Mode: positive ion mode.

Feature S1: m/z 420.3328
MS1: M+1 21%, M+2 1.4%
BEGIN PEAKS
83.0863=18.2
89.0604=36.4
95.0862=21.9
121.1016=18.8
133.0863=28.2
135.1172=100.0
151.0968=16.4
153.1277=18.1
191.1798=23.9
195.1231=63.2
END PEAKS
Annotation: Ion formula probably C22H46NO6+. Confidence 0.62. RT 3.2 min. Energy setting: 27.5.
Annotated peaks: 195.1231 C8H19O5+ | 191.1798 C14H23+ | 153.1277 C10H17O+ | 151.0968 C6H15O4+ | 95.0862 C7H11+ | 83.0863 C6H11+

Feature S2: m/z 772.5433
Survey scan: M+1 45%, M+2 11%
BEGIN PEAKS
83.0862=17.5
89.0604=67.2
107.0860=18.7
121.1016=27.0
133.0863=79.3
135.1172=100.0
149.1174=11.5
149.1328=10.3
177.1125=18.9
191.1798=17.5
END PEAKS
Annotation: Ion formula probably C38H78NO14+. This spectrum alone may not be enough to confirm it. Confidence 0.80. RT 3.2 min. Energy setting: 27.5.
Annotated peaks: 191.1798 C14H23+ | 177.1125 C8H17O4+ | 133.0863 C6H13O3+ | 107.0860 C8H11+ | 89.0604 C4H9O2+ | 83.0862 C6H11+

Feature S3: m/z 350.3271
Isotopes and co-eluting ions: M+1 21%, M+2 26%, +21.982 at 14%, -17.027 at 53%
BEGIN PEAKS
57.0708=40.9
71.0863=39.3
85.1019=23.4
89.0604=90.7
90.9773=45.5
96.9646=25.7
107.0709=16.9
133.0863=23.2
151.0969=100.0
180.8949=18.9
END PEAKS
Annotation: [M+NH4]+ of C19H40O4; a weak lead is 2-[2-(2-tridecoxyethoxy)ethoxy]ethanol, CCCCCCCCCCCCCOCCOCCOCCO or something close to it. Confidence 0.62. RT 3.2 min. Energy setting: 27.5.
Chance of each structure for C19H40O4 [M+NH4]+: 2-[2-(2-tridecoxyethoxy)ethoxy]ethanol, CCCCCCCCCCCCCOCCOCCOCCO, p=62% | 2-[2-(2-tridecan-2-yloxyethoxy)ethoxy]ethanol, CCCCCCCCCCCC(C)OCCOCCOCCO, p=3% | not listed, p=35%
Annotated peaks: 151.0969 C6H15O4+ | 107.0709 C4H11O3+ | 85.1019 C6H13+ | 71.0863 C5H11+ | 57.0708 C4H9+

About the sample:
Species: Homo sapiens
Acquired on: Thermo Q Exactive Orbitrap
Run details: clinical group: healthy; material: adipose tissue; extract: hexane phase (neutral lipids); sample source: Gluteal WAT; chromatography: Reversed phase; Thermo Accucore C18 (150 x 2.1mm,2.6um); extraction phase: HEX
Dataset: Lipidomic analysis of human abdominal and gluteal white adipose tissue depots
